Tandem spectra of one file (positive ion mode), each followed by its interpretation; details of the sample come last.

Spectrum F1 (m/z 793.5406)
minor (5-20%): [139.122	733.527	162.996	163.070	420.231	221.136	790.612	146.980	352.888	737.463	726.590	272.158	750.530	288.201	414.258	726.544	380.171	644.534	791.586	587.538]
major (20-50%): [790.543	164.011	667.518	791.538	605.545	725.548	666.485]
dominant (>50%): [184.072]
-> Losses from the precursor: HNCO to 750.530. By mass alone: 139.122 C8H15N2+. Retention time: 10.8 min.

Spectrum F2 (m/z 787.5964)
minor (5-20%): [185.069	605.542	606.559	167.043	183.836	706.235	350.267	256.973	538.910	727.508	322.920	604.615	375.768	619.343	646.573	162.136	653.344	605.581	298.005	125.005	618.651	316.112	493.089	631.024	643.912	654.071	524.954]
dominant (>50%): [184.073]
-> Ion formula C44H85NO8P+; adduct and structure open. What was isolated is the M+1 isotope of that ion. Confidence 0.95. Retention time: 6.6 min.

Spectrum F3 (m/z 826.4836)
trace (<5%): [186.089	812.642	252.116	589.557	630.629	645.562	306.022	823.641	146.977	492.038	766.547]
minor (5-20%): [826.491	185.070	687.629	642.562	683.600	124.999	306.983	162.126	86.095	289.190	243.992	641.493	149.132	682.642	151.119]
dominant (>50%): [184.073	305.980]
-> By mass alone: 149.132 C11H17+, 86.095 C5H12N+. Retention time: 9.7 min.

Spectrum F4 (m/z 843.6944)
minor (5-20%): [592.955	185.077	782.543	494.816	343.193	479.329	168.041 [C4H11NO4P+]	286.313	350.260	662.611	226.955	448.027	722.482	392.221	322.913	663.796	184.001	264.279	396.924	601.018	836.783	639.510	699.521	700.173	419.941	426.151]
major (20-50%): [661.609]
dominant (>50%): [184.072]
-> Tentatively the lipid PC O-40:3 (C48H92NO7P, [M+NH4]+). Confidence 0.64. Retention time: 7.4 min.

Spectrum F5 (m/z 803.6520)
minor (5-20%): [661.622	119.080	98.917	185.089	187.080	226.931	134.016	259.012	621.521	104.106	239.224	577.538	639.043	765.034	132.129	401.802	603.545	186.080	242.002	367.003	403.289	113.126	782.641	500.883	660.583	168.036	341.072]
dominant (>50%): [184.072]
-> By mass alone: 119.080 C4H11N2O2+, 104.106 C5H14NO+. Retention time: 7.4 min.

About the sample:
Acquired on: maXis
Run details: run type: blank
Title: 3D WinCF Tubes
Keywords: cystic fibrosis
Accession: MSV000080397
